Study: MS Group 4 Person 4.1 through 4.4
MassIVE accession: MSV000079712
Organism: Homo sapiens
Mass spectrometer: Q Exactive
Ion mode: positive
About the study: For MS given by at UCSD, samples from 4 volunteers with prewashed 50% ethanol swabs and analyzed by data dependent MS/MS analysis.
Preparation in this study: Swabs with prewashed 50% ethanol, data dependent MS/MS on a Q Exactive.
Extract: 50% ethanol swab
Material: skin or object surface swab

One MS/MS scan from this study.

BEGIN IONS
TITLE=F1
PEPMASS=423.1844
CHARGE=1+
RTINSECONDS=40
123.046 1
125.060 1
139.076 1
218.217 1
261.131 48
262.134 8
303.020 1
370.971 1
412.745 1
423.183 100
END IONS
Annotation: Likely formula C16H32O11 ([M+Na]+, ion C16H32NaO11+). A better scan would help confirm this. (p = 0.71).
Peak assignments: 261.131 C10H22NaO6+ | 423.183 precursor
